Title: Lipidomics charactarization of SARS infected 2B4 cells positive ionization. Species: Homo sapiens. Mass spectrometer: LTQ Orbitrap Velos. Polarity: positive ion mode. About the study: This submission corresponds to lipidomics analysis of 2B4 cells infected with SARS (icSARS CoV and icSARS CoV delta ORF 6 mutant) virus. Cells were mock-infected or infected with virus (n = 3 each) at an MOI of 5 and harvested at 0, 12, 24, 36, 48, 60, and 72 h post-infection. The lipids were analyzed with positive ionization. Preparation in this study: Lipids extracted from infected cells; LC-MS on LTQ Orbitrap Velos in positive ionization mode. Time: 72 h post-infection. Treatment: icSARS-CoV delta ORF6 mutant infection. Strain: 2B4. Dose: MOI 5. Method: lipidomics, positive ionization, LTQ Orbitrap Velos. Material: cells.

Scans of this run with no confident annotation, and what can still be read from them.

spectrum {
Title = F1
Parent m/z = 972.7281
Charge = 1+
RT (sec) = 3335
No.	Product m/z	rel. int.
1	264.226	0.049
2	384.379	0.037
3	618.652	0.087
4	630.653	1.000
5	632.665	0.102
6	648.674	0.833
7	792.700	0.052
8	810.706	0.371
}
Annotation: Likely the lipid Hex2Cer 42:2;O2 (C54H101NO13, [M+H]+). A better scan would help confirm this. Confidence 0.80.
Fragment ions: 810.706: C53H94O5+•; 630.653: C43H84NO+; 618.652: C42H84NO+

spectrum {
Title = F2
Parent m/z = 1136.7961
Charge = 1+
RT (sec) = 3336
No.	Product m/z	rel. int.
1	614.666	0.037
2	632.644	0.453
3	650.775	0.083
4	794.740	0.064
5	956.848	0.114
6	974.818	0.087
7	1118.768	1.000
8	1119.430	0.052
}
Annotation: Ion formula probably C60H114NO18+. A better scan would help confirm this. Confidence 0.72.
Ranked candidates for C60H113NO18 [M+H]+: CCCCCCCCCCCCCC=CC(O)C(COC1OC(CO)C(OC2OC(CO)C(OC3OC(CO)C(O)C(O)C3O)C(O)C2O)C(O)C1O)NC(=O)CCCCCCCCCCCCCCCCCCCCCCC 0.26; CCCCCCCCCCCCCC=CC(O)C(COC1OC(COC2OC(CO)C(OC3OC(CO)C(O)C(O)C3O)C(O)C2O)C(O)C(O)C1O)NC(=O)CCCCCCCCCCCCCCCCCCCCCCC 0.05; iGb3Cer d18:1/24:0, CCCCCCCCCCCCCC=CC(O)C(COC1OC(CO)C(OC2OC(CO)C(O)C(OC3OC(CO)C(O)C(O)C3O)C2O)C(O)C1O)NC(=O)CCCCCCCCCCCCCCCCCCCCCCC 0.04; CCCCCCCCCCCCCC=CC(O)C(COC1OC(CO)C(O)C(OC2OC(CO)C(O)C(O)C2O)C1OC1OC(CO)C(O)C(O)C1O)NC(=O)CCCCCCCCCCCCCCCCCCCCCCC 0.03; other 0.62
Fragment ions: 1118.768: C60H110O18+•; 974.818: C56H112NO11+

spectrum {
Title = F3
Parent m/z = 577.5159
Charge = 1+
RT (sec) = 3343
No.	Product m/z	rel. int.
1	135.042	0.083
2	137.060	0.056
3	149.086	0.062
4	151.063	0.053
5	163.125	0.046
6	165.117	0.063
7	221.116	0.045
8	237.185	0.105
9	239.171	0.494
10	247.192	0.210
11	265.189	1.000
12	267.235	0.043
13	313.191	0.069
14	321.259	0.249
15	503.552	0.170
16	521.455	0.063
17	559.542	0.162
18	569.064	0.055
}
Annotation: Ion formula C37H69O4+; adduct and structure open. A better scan would help confirm this.

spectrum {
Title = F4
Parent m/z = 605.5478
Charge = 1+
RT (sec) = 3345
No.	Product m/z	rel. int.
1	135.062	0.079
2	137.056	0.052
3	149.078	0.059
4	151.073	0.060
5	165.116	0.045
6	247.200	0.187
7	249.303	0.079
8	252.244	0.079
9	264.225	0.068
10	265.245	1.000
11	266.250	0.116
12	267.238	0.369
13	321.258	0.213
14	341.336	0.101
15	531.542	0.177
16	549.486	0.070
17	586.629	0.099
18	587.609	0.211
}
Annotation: Ion formula probably C39H73O4+. A better scan would help confirm this.

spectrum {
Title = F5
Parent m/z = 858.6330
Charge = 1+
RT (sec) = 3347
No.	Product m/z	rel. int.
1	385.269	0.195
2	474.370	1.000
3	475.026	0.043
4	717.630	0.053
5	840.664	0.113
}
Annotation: Ion formula C51H89NO7P+; adduct and structure open. Class: Glycerophospholipids. A better scan would help confirm this. Confidence 0.95.
Fragment ions: 385.269: C18H42O6P+

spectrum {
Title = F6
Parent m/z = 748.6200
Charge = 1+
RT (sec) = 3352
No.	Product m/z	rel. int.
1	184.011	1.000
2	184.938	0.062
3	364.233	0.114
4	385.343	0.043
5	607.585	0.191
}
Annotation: Ion formula probably C42H87NO7P+. A better scan would help confirm this. Much of the strong signal is not assigned to this ion.

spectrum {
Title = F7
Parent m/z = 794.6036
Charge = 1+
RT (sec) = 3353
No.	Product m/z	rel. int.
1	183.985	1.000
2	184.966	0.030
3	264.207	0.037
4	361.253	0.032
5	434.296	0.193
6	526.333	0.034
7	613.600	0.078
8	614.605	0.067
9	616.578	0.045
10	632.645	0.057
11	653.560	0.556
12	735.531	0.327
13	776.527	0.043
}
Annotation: Ion formula probably C46H85NO7P+. Class: Glycerophospholipids. A better scan would help confirm this. Confidence 0.79.
Fragment ions: 735.531: C43H76O7P+; 653.560: C40H78O4P+; 614.605: C38H80NO4+

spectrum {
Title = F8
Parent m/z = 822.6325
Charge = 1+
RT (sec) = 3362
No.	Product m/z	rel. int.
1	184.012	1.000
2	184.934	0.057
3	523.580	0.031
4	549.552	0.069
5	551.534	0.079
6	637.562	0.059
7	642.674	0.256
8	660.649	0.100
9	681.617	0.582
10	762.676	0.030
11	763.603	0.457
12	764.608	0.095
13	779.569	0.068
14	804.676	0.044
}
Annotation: Ion formula probably C48H89NO7P+. Confidence 0.58.
Fragment ions: 681.617: C46H81O3+

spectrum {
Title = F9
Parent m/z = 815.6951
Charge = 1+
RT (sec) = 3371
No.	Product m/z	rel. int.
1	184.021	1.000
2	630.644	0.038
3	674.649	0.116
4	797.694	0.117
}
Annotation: Ion formula probably C47H96N2O6P+. A better scan would help confirm this. Much of the strong signal is not assigned to this ion.

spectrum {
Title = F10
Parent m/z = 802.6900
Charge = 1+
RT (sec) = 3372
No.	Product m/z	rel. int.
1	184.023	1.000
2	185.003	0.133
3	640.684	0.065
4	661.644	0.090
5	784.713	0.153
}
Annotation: Ion formula probably C50H92NO6+. A better scan would help confirm this. Confidence 0.59.
Fragment ions: 184.023: C7H6NO5+

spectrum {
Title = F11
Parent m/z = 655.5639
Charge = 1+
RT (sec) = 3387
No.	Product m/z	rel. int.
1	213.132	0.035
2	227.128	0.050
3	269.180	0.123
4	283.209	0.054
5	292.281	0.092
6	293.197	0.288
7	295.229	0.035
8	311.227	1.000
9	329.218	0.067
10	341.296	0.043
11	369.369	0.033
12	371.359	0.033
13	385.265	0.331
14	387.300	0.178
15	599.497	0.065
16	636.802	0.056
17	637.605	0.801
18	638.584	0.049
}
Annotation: Ion formula probably C43H75O4+. A better scan would help confirm this. Much of the strong signal is not assigned to this ion.

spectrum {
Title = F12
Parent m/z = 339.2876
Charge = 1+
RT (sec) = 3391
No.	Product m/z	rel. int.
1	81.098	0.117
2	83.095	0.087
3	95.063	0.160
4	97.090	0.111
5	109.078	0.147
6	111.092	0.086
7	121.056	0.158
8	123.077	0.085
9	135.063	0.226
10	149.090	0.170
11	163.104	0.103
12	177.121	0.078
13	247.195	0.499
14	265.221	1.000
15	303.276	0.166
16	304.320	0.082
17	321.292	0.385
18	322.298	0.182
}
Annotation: Ion formula probably C21H39O3+. A better scan would help confirm this. Much of the strong signal is not assigned to this ion.

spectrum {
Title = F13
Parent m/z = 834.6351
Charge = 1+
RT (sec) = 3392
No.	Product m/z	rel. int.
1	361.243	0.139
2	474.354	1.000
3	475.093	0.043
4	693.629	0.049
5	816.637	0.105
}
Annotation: Ion formula C49H89NO7P+; adduct and structure open. Class: Glycerophospholipids. A better scan would help confirm this. Confidence 0.91.
Fragment ions: 693.629: C44H86O3P+; 474.354: C29H48NO4+

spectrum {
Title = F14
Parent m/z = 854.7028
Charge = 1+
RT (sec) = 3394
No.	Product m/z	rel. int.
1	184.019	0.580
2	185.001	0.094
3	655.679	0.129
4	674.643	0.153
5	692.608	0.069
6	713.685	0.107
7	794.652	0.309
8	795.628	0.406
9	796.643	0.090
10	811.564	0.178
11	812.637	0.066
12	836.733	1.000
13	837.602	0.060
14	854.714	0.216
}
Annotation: Ion formula probably C50H96NO9+. Another ion of the same compound would help confirm this.

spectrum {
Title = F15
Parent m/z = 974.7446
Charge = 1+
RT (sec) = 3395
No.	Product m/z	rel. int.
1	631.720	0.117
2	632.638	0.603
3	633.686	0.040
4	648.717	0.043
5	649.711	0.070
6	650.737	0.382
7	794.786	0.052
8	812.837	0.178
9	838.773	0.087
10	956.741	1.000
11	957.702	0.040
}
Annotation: Ion formula probably C54H104NO13+.

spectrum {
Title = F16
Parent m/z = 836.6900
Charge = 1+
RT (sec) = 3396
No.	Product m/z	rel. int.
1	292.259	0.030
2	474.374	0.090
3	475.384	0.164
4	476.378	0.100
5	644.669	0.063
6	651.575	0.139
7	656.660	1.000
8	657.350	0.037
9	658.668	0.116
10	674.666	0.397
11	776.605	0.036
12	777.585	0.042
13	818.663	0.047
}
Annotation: Ion formula C50H94NO8+; adduct and structure open. A better scan would help confirm this.

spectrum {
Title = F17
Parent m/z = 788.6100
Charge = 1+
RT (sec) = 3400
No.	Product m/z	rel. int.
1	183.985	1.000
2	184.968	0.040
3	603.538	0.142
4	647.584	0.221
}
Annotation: Ion formula probably C44H87NO8P+. A better scan would help confirm this. Much of the strong signal is not assigned to this ion.

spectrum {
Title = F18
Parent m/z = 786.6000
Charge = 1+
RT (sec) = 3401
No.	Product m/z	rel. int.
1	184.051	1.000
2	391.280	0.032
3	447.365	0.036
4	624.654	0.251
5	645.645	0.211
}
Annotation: Ion formula probably C44H85NO8P+. A better scan would help confirm this. Confidence 0.52.

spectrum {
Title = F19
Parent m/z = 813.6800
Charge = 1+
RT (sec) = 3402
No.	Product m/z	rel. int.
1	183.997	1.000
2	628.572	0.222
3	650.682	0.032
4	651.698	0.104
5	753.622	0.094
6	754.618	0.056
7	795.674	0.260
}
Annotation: Ion formula probably C47H94N2O6P+. A better scan would help confirm this. Much of the strong signal is not assigned to this ion.

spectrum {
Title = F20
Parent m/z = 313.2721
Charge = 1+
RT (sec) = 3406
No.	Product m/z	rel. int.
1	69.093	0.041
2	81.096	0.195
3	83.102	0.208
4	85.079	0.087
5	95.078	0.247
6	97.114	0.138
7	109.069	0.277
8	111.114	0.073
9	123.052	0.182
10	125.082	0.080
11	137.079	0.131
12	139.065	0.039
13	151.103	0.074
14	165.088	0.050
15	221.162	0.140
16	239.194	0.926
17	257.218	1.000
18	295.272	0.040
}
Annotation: Ion formula probably C19H37O3+. A better scan would help confirm this. Much of the strong signal is not assigned to this ion.

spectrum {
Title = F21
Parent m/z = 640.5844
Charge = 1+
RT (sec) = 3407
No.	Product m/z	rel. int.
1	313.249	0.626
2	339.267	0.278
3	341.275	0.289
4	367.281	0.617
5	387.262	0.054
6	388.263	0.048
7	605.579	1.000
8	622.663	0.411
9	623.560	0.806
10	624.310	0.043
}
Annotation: Ion formula probably C39H78NO5+.

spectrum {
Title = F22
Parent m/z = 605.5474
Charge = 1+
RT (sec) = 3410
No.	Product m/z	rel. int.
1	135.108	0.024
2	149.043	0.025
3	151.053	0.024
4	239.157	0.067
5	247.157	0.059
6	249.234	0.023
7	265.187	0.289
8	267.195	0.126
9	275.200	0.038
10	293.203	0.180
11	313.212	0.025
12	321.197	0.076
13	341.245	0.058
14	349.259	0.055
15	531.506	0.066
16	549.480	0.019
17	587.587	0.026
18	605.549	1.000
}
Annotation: Ion formula C39H73O4+; adduct and structure open. A better scan would help confirm this.

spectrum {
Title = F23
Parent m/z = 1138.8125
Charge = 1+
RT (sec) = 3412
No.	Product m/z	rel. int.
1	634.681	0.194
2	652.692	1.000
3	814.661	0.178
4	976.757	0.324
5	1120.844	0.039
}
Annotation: Ion formula probably C60H116NO18+. A better scan would help confirm this. Confidence 0.70.
Fragment ions: 976.757: C58H104O11+•; 652.692: C43H90NO2+

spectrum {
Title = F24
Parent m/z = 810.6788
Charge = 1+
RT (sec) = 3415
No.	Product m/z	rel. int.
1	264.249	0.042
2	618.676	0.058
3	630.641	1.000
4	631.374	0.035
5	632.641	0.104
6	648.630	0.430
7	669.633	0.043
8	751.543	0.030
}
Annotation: Ion formula probably C48H92NO8+. A better scan would help confirm this.

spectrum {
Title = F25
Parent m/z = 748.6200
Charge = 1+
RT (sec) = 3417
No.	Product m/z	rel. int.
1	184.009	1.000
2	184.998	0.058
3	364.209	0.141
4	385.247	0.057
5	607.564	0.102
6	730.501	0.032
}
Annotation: Ion formula probably C42H87NO7P+. A better scan would help confirm this.
